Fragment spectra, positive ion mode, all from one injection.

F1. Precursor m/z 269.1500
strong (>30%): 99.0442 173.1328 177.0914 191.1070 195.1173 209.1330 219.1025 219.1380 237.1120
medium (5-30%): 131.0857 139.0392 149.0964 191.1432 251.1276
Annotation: Best ion formula, uncertain: C13H21N2O4+. The call may need more than this one scan. It comes off at 7.6 min.

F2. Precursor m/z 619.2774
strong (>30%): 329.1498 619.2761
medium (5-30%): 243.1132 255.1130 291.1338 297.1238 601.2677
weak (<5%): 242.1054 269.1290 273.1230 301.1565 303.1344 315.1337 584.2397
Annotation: Ranked ion formulas (unconfirmed): C33H39N4O8+ 0.22. It comes off at 7.6 min.

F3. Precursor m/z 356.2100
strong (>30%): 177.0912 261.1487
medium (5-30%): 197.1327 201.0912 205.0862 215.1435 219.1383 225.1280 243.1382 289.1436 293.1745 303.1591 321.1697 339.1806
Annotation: Best ion formula, uncertain: C15H34NO6S+. This ion alone may not settle the call. Much of the strong signal is not assigned to this ion. It comes off at 7.6 min.

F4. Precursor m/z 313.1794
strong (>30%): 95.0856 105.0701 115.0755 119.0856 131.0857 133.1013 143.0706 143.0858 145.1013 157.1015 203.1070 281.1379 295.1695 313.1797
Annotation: Best ion formula, uncertain: C20H25O3+. It comes off at 7.8 min.
Peak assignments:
- m/z 95.0856 C7H11+
- m/z 105.0701 C8H9+
- m/z 115.0755 C6H11O2+
- m/z 119.0856 C9H11+
- m/z 131.0857 C10H11+
- m/z 133.1013 C10H13+
- m/z 143.0706 C7H11O3+
- m/z 143.0858 C11H11+
- m/z 145.1013 C11H13+
- m/z 157.1015 C12H13+
- m/z 203.1070 C13H15O2+
- m/z 295.1695 C20H23O2+
- m/z 313.1797 C20H25O3+ precursor

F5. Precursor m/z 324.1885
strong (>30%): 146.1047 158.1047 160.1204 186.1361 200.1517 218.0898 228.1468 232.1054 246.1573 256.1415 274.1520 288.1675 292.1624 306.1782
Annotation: Best ion formula, uncertain: C18H27O5+. The selected precursor is its M+1 isotope peak. It comes off at 7.9 min.

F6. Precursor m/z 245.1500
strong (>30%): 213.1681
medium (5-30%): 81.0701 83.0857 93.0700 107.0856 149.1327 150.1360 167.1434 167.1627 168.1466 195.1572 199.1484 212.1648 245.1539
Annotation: Best ion formula, uncertain: C11H21N2O4+. The call may need more than this one scan. Much of the strong signal is not assigned to this ion. It comes off at 8.3 min.

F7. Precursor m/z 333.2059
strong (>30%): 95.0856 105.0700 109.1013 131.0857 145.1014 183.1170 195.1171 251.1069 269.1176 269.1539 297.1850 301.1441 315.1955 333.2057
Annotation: C20H29O4+; most likely C20H28O4 as [M+H]+. No structure assigned. It comes off at 8.5 min.
Peak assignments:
- m/z 95.0856 C7H11+
- m/z 105.0700 C8H9+
- m/z 109.1013 C8H13+
- m/z 131.0857 C10H11+
- m/z 145.1014 C11H13+
- m/z 183.1170 C14H15+
- m/z 269.1539 C18H21O2+
- m/z 297.1850 C20H25O2+
- m/z 315.1955 C20H27O3+
- m/z 333.2057 C20H29O4+ precursor

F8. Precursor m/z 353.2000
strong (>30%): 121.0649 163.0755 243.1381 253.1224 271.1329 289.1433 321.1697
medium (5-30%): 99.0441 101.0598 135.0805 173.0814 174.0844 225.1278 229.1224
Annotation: Likely calcium adduct ion: CaC18H33O4+. It comes off at 8.7 min.

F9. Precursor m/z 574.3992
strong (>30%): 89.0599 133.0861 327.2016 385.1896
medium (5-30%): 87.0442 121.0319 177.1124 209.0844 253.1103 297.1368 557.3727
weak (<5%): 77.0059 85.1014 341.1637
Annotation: Fragments with one fitting formula: 133.0861 C6H13O3+, 89.0599 C4H9O2+, 87.0442 C4H7O2+. Often a marker: 133.0861 (polyethylene glycol unit), 89.0599 (polyethylene glycol unit); isomers are possible. It comes off at 8.9 min.

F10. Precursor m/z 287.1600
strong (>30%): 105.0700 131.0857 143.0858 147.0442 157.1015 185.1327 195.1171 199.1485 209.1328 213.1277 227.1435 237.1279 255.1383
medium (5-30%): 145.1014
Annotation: Fragments with one fitting formula: 145.1014 C11H13+, 131.0857 C10H11+, 105.0700 C8H9+. It comes off at 8.9 min.

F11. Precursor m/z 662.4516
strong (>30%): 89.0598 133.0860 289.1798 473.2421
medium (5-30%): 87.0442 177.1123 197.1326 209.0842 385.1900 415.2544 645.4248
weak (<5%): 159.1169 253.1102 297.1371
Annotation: Fragments with one fitting formula: 133.0860 C6H13O3+, 89.0598 C4H9O2+, 87.0442 C4H7O2+. Often a marker: 133.0860 (polyethylene glycol unit), 89.0598 (polyethylene glycol unit); isomers are possible. It comes off at 9.0 min.

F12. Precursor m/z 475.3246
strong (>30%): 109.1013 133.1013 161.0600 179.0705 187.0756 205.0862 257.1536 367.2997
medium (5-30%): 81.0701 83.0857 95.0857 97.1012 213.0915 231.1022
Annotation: Fragments with one fitting formula: 133.1013 C10H13+, 109.1013 C8H13+, 97.1012 C7H13+, 95.0857 C7H11+, 83.0857 C6H11+, 81.0701 C6H9+. Ranked ion formulas (unconfirmed): C29H47O3S+ 0.44. It comes off at 9.3 min.

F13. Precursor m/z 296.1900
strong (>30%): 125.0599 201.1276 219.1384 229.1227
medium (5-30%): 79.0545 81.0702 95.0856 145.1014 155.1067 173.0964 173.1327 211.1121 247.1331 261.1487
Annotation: Fragments with one fitting formula: 173.1327 C13H17+, 145.1014 C11H13+, 95.0856 C7H11+, 81.0702 C6H9+, 79.0545 C6H7+. It comes off at 9.6 min.

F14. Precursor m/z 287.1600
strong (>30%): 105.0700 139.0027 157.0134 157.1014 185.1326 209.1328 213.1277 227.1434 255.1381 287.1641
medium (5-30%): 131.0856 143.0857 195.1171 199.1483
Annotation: Fragments with one fitting formula: 157.0134 C6H5O5+, 131.0856 C10H11+, 105.0700 C8H9+. It comes off at 9.9 min.

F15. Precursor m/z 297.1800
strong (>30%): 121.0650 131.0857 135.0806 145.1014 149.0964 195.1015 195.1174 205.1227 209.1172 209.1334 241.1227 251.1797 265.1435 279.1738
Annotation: The ion at 149.0964 would be the monomer if this is a proton-bound dimer. Fragments with one fitting formula: 149.0964 C10H13O+, 145.1014 C11H13+, 135.0806 C9H11O+, 131.0857 C10H11+, 121.0650 C8H9O+. It comes off at 10.2 min.

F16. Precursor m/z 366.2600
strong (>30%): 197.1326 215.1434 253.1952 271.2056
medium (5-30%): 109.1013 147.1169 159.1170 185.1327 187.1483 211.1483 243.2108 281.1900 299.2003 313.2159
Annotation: Fragments with one fitting formula: 159.1170 C12H15+, 147.1169 C11H15+, 109.1013 C8H13+. It comes off at 10.5 min.

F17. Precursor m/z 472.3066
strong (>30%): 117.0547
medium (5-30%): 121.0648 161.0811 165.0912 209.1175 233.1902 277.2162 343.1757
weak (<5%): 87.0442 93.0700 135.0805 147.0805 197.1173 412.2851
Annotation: Best ion formula, uncertain: C28H42NO5+. It comes off at 10.7 min.
Peak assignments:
- m/z 117.0547 C5H9O3+
- m/z 121.0648 C8H9O+
- m/z 147.0805 C10H11O+
- m/z 161.0811 C7H13O4+
- m/z 165.0912 C10H13O2+
- m/z 209.1175 C12H17O3+
- m/z 233.1902 C16H25O+
- m/z 277.2162 C18H29O2+

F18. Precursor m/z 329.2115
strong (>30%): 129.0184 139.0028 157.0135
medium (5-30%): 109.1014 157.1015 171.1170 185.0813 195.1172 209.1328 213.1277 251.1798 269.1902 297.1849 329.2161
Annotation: Best ion formula, uncertain: C21H29O3+. Much of the strong signal is not assigned to this ion. It comes off at 10.8 min.

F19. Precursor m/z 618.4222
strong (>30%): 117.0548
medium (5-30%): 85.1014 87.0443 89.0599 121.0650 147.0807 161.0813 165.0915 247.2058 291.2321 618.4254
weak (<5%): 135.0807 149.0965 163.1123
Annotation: [M+NH4]+ of C32H56O10; a weak lead is CCCCCCCCCc1ccc(OCCOCCOCCOCCOCCOCCOCCOCC(=O)OC)cc1 or something close to it. Class: Phenol ethers. It comes off at 10.9 min.
Peak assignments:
- m/z 85.1014 C6H13+
- m/z 87.0443 C4H7O2+
- m/z 89.0599 C4H9O2+
- m/z 117.0548 C5H9O3+
- m/z 121.0650 C8H9O+
- m/z 135.0807 C9H11O+
- m/z 147.0807 C10H11O+
- m/z 149.0965 C10H13O+
- m/z 161.0813 C7H13O4+
- m/z 165.0915 C10H13O2+
- m/z 247.2058 C17H27O+
- m/z 291.2321 C19H31O2+
- m/z 618.4254 C32H60NO10+ precursor
Chance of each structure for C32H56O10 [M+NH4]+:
- CCCCCCCCCc1ccc(OCCOCCOCCOCCOCCOCCOCCOCC(=O)OC)cc1, p=0.35
- CCCCCCCCCc1ccc(OCCOCCOCCOCCOCCOCCOCCOCCC(=O)O)cc1, p=0.07
- other, p=0.58

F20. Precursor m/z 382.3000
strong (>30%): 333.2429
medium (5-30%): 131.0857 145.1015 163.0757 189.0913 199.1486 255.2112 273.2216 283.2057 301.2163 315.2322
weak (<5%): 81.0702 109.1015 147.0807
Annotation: Fragments with one fitting formula: 145.1015 C11H13+, 131.0857 C10H11+. It comes off at 11.0 min.

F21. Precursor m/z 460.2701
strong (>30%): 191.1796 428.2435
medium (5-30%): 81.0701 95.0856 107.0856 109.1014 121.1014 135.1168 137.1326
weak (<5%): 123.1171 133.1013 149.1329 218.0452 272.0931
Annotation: Best ion formula, uncertain: C26H38NO6+. It comes off at 11.2 min.
Peak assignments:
- m/z 81.0701 C6H9+
- m/z 95.0856 C7H11+
- m/z 107.0856 C8H11+
- m/z 109.1014 C8H13+
- m/z 121.1014 C9H13+
- m/z 123.1171 C9H15+
- m/z 133.1013 C10H13+
- m/z 135.1168 C10H15+
- m/z 137.1326 C10H17+
- m/z 149.1329 C11H17+
- m/z 191.1796 C14H23+
- m/z 218.0452 C11H8NO4+
- m/z 272.0931 C15H14NO4+
- m/z 428.2435 C25H34NO5+

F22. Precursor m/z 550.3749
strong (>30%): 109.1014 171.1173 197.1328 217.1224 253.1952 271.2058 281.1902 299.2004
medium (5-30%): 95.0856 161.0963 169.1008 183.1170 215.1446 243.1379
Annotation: Best ion formula, uncertain: C31H52NO7+. It comes off at 11.5 min.
Peak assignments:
- m/z 95.0856 C7H11+
- m/z 109.1014 C8H13+
- m/z 161.0963 C11H13O+
- m/z 169.1008 C13H13+
- m/z 171.1173 C13H15+
- m/z 183.1170 C14H15+
- m/z 197.1328 C15H17+
- m/z 217.1224 C14H17O2+
- m/z 243.1379 C16H19O2+
- m/z 253.1952 C19H25+
- m/z 271.2058 C19H27O+
- m/z 281.1902 C20H25O+
- m/z 299.2004 C20H27O2+

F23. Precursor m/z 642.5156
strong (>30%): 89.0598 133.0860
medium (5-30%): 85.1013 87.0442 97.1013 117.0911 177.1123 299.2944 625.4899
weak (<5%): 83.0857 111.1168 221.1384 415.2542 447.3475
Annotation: [M+NH4]+ of C33H68O10; a weak lead is CCCCCCCCCCCCCCCOCCOCCOCCOCCOCCOCCOCCOCCOCCO or something close to it. Class: Organooxygen compounds. It comes off at 11.5 min.
Peak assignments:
- m/z 83.0857 C6H11+
- m/z 85.1013 C6H13+
- m/z 87.0442 C4H7O2+
- m/z 89.0598 C4H9O2+
- m/z 97.1013 C7H13+
- m/z 111.1168 C8H15+
- m/z 117.0911 C6H13O2+
- m/z 133.0860 C6H13O3+
- m/z 177.1123 C8H17O4+
- m/z 299.2944 C19H39O2+
- m/z 625.4899 C33H69O10+
Chance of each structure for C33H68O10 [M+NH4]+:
- CCCCCCCCCCCCCCCOCCOCCOCCOCCOCCOCCOCCOCCOCCO, p=0.52
- other, p=0.48

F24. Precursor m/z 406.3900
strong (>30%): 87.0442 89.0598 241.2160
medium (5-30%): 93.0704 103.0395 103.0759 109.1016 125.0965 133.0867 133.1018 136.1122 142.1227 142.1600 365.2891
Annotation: Fragments with one fitting formula: 142.1227 C8H16NO+, 136.1122 C9H14N+, 133.1018 C10H13+, 133.0867 C6H13O3+, 125.0965 C8H13O+, 109.1016 C8H13+, 103.0759 C5H11O2+, 103.0395 C4H7O3+, 93.0704 C7H9+, 89.0598 C4H9O2+, 87.0442 C4H7O2+. Often a marker: 133.0867 (polyethylene glycol unit), 89.0598 (polyethylene glycol unit); isomers are possible. It comes off at 11.6 min.

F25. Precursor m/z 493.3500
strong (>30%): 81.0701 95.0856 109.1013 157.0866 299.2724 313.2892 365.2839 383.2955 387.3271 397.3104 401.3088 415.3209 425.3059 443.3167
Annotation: C29H49O6+; most likely C29H48O6 as [M+H]+. No structure assigned. It comes off at 11.9 min.
Peak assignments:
- m/z 81.0701 C6H9+
- m/z 95.0856 C7H11+
- m/z 109.1013 C8H13+
- m/z 157.0866 C8H13O3+
- m/z 313.2892 C23H37+
- m/z 365.2839 C26H37O+
- m/z 383.2955 C26H39O2+
- m/z 387.3271 C26H43O2+
- m/z 397.3104 C27H41O2+
- m/z 415.3209 C27H43O3+
- m/z 425.3059 C28H41O3+
- m/z 443.3167 C28H43O4+

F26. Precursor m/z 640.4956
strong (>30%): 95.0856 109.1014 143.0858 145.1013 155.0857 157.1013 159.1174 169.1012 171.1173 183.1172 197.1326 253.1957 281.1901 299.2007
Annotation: Ranked ion formulas (unconfirmed): C40H66NO5+ 0.57. Under C40H66NO5+: fragment formulas: 299.2007 C20H27O2+, 281.1901 C20H25O+, 253.1957 C19H25+, 197.1326 C15H17+, 183.1172 C14H15+, 171.1173 C13H15+, 169.1012 C13H13+, 159.1174 C12H15+, 157.1013 C12H13+, 155.0857 C12H11+, 145.1013 C11H13+, 143.0858 C11H11+, 109.1014 C8H13+, 95.0856 C7H11+. It comes off at 11.9 min.

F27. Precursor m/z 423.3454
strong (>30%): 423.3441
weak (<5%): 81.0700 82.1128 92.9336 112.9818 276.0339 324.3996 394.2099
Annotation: Ion formula C24H48NaO4+; adduct and structure open. This ion alone may not settle the call. It comes off at 11.9 min.

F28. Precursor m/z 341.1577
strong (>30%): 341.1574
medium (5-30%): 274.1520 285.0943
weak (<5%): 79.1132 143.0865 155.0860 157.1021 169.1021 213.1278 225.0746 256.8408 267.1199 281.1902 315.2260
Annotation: Precursor loses C4H8 to 285.0943. Fragments with one fitting formula: 155.0860 C12H11+. It comes off at 12.5 min.

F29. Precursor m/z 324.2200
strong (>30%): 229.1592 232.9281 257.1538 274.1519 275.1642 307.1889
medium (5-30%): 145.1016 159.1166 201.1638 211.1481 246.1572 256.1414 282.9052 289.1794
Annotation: Fragments with one fitting formula: 159.1166 C12H15+, 145.1016 C11H13+. It comes off at 13.2 min.

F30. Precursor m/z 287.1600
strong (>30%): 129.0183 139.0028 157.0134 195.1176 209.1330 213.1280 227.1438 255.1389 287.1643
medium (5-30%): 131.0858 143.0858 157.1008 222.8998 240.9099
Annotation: Fragments with one fitting formula: 157.0134 C6H5O5+, 129.0183 C5H5O4+. It comes off at 13.5 min.

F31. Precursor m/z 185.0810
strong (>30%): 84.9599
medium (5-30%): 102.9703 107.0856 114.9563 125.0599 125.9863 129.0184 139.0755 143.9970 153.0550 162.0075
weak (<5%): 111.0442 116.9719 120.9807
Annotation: C9H13O4+; most likely C9H12O4 as [M+H]+. No structure assigned. Much of the strong signal is not assigned to this ion. It comes off at 14.6 min.

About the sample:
Source given for the study: environmental samples
Mass spectrometer: Q Exactive
Setting: coral reef, Moorea
Extract: solid-phase extraction (PPL)
Material: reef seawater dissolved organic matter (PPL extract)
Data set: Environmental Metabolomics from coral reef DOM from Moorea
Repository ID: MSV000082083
